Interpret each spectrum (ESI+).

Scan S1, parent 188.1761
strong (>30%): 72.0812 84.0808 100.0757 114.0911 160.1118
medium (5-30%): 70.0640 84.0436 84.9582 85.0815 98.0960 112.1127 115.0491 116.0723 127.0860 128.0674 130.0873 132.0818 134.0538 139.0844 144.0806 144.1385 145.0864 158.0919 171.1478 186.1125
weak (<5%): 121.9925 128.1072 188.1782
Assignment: [M+H]+ of C9H21N3O; a weak lead is N1-Acetylspermidine, CC(=O)NCCCNCCCCN or something close to it. (p = 0.58). It comes off at 0.2 min.
Ranked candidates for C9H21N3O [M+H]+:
- N1-Acetylspermidine, CC(=O)NCCCNCCCCN (0.28)
- N8-Acetylspermidine, CC(=O)NCCCCNCCCN (0.06)
- not listed (0.66)
Peaks:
- 70.0640 C4H8N+
- 72.0812 C4H10N+
- 84.0436 C4H6NO+
- 84.0808 C5H10N+
- 98.0960 C6H12N+
- 100.0757 C5H10NO+
- 112.1127 C7H14N+
- 114.0911 C6H12NO+
- 128.1072 C7H14NO+
- 144.1385 C8H18NO+
- 171.1478 C9H19N2O+

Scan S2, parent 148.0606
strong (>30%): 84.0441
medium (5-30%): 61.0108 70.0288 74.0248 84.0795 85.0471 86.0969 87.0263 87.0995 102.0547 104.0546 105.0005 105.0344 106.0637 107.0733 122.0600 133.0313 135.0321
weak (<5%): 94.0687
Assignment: C5H10NO4+; most likely C5H9NO4 as [M+H]+. No structure assigned. It comes off at 0.3 min.

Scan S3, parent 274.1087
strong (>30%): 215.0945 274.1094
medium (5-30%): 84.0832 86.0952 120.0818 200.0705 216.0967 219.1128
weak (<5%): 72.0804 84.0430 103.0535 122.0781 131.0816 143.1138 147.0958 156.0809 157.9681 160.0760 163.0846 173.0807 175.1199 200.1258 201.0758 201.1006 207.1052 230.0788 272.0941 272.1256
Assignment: Tentative composition C15H16NO4+. (p = 0.58). It comes off at 0.4 min.
Peaks:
- 103.0535 C8H7+
- 156.0809 C11H10N+
- 200.0705 C12H10NO2+
- 215.0945 C13H13NO2+•
- 274.1094 precursor

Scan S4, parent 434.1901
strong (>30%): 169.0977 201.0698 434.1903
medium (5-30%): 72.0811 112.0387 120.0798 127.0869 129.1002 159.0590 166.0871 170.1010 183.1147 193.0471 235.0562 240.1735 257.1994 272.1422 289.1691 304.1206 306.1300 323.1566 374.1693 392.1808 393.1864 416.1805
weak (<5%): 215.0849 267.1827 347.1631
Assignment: C17H32N5O4S2+; most likely C17H31N5O4S2 as [M+H]+. No structure assigned. This scan alone may not settle the call. (p = 0.81). It comes off at 0.5 min.
Peaks:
- 72.0811 C4H10N+
- 112.0387 C5H6NO2+
- 120.0798 C8H10N+
- 127.0869 C6H11N2O+
- 159.0590 C6H11N2OS+
- 166.0871 C9H12NO2+
- 169.0977 C8H13N2O2+
- 193.0471 C6H13N2OS2+
- 272.1422 C12H22N3O2S+
- 289.1691 C12H25N4O2S+
- 304.1206 C14H18N5OS+
- 306.1300 C12H24N3O2S2+
- 323.1566 C12H27N4O2S2+
- 374.1693 C15H28N5O2S2+
- 416.1805 C17H30N5O3S2+
- 434.1903 precursor

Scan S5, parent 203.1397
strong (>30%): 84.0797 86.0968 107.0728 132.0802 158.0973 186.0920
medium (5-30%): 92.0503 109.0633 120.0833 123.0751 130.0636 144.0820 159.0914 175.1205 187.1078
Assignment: Tentative composition C9H19N2O3+. This scan alone may not settle the call. (p = 0.83). It comes off at 0.5 min.
Peaks:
- 84.0797 C5H10N+
- 86.0968 C5H12N+
- 92.0503 C6H6N+
- 107.0728 C7H9N+•
- 123.0751 C3H11N2O3+
- 132.0802 C9H10N+
- 187.1078 C8H15N2O3+

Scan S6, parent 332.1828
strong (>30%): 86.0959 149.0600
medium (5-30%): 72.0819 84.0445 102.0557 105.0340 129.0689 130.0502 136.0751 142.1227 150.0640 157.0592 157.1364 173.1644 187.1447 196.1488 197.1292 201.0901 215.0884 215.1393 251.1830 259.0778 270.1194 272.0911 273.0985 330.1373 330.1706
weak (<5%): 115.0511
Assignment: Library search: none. Candidate ion formulas, none certain: C14H26N3O6+ (score 0.09, explains 84%). Small ions: 130.0502 C5H8NO3+, 129.0689 C10H9+, 102.0557 C4H8NO2+, 86.0959 C5H12N+, 84.0445 C4H6NO+. It comes off at 0.7 min.

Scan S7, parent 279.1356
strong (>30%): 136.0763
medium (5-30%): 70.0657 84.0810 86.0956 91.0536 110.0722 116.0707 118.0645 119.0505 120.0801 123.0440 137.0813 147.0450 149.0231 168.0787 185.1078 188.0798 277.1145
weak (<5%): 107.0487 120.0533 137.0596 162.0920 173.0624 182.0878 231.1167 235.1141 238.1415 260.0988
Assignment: C14H19N2O4+; most likely C14H18N2O4 as [M+H]+. No structure assigned. Likely class: Carboxylic acids and derivatives. (p = 0.79). It comes off at 0.8 min.
Peaks:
- 70.0657 C4H8N+
- 84.0810 C5H10N+
- 86.0956 C5H12N+
- 91.0536 C7H7+
- 116.0707 C5H10NO2+
- 118.0645 C8H8N+
- 120.0801 C8H10N+
- 123.0440 C7H7O2+
- 136.0763 C8H10NO+
- 137.0596 C8H9O2+
- 149.0231 C8H5O3+
- 162.0920 C10H12NO+
- 185.1078 C12H13N2+

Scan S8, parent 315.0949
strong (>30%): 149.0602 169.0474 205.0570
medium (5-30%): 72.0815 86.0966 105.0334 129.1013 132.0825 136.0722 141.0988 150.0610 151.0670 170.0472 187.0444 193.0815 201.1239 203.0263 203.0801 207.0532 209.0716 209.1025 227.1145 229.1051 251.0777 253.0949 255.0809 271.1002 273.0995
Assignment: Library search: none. No confident formula. Small ions: 86.0966 C5H12N+, 72.0815 C4H10N+. It comes off at 0.8 min.

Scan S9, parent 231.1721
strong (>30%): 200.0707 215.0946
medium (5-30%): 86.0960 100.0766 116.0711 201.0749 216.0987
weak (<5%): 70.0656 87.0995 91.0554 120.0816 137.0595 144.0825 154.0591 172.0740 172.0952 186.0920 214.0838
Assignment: Composition C11H23N2O3+; not identified further. This scan alone may not settle the call. Much of the strong signal is not assigned to this ion. It comes off at 0.9 min.

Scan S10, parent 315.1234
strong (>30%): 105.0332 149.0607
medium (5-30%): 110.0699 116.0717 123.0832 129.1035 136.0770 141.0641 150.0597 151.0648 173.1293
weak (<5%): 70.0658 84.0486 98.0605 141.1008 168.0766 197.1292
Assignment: Tentative composition C18H19O5+. This scan alone may not settle the call. It comes off at 1.1 min.

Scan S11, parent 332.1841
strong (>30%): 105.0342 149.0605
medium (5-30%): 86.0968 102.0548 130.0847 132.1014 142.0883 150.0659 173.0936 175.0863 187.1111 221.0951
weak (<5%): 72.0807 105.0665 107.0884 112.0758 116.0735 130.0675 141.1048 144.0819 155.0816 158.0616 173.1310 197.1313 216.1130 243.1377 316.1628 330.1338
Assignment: C14H26N3O6+; most likely C14H25N3O6 as [M+H]+. No structure assigned. This scan alone may not settle the call. (p = 0.82). It comes off at 1.2 min.
Peaks:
- 72.0807 C4H10N+
- 86.0968 C5H12N+
- 102.0548 C4H8NO2+
- 105.0342 C7H5O+
- 132.1014 C6H14NO2+
- 149.0605 C9H9O2+
- 155.0816 C7H11N2O2+
- 173.0936 C10H11N3+•
- 175.0863 C10H11N2O+
- 187.1111 C13H15O+

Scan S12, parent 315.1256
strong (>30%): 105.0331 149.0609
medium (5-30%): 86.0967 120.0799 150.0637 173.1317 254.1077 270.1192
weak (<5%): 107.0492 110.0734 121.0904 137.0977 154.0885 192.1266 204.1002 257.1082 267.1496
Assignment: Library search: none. No confident formula. Small ions: 173.1317 C13H17+, 120.0799 C8H10N+, 86.0967 C5H12N+. It comes off at 2.2 min.

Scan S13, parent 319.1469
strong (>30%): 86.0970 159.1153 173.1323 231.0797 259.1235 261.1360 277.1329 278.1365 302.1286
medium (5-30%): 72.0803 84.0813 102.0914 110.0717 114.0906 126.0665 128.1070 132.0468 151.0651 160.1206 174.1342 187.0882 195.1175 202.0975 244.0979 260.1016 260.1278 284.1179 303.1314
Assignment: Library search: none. No confident formula. Precursor loses C2H4O2 to 259.1235. Small ions: 173.1323 C13H17+, 86.0970 C5H12N+, 84.0813 C5H10N+, 72.0803 C4H10N+. It comes off at 2.4 min.

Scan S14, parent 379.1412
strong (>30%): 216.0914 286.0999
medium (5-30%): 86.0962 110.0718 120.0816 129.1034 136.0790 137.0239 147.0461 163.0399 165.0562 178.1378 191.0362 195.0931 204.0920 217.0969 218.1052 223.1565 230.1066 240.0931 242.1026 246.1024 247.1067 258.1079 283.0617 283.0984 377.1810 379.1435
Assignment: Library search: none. No confident formula. Small ions: 120.0816 C8H10N+, 86.0962 C5H12N+. It comes off at 2.5 min.

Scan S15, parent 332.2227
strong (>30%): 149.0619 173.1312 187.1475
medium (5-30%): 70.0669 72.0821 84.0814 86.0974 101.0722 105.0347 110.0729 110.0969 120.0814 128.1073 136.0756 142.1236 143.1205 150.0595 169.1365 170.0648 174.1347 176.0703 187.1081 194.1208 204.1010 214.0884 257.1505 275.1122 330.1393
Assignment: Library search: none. No confident formula. Small ions: 128.1073 C7H14NO+, 120.0814 C8H10N+, 110.0969 C7H12N+, 86.0974 C5H12N+, 84.0814 C5H10N+. It comes off at 2.5 min.

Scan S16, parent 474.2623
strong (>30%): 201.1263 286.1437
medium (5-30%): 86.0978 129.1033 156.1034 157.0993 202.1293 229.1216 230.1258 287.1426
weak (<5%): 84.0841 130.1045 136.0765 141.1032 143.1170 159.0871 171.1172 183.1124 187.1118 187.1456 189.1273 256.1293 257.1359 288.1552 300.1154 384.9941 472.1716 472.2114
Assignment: Tentative composition C25H36N3O6+. This scan alone may not settle the call. (p = 0.51). It comes off at 2.6 min.
Ranked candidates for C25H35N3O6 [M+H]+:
- Di-dihydrocaffeoyl spermidine, O=C(CCc1ccc(O)c(O)c1)NCCCCNCCCNC(=O)CCc1ccc(O)c(O)c1 (0.37)
- NCCCCN(CCCNC(=O)CCc1ccc(O)c(O)c1)C(=O)CCc1ccc(O)c(O)c1 (0.03)
- not listed (0.60)
Peaks:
- 201.1263 C14H17O+
- 229.1216 C15H17O2+
- 286.1437 C17H20NO3+

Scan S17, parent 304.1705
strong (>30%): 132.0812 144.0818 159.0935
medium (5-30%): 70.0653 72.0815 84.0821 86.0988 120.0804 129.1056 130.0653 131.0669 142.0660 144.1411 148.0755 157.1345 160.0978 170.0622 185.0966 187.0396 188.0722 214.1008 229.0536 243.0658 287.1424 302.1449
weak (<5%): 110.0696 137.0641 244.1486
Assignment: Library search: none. No confident formula. Small ions: 132.0812 C9H10N+, 130.0653 C9H8N+, 120.0804 C8H10N+, 72.0815 C4H10N+, 70.0653 C4H8N+. It comes off at 2.7 min.

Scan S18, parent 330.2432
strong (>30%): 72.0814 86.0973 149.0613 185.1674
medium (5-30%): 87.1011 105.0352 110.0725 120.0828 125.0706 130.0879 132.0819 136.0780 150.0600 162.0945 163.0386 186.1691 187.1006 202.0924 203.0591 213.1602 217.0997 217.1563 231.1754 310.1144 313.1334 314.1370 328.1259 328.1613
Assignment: Tentative composition C21H32NO2+. Much of the strong signal is not assigned to this ion. It comes off at 2.9 min.

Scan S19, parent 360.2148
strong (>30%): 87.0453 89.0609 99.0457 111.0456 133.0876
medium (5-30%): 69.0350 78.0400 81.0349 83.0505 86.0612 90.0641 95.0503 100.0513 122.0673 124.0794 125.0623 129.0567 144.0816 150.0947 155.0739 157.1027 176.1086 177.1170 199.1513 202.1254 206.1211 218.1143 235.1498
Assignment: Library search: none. No confident formula. It comes off at 3.6 min.

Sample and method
Organism: Homo sapiens
MS platform: maXis
Preparation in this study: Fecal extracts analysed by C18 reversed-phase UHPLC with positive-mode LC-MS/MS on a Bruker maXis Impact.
Material: feces
Time: baseline
Method: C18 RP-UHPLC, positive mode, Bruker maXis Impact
Treatment: baseline before ketone supplementation
Dataset: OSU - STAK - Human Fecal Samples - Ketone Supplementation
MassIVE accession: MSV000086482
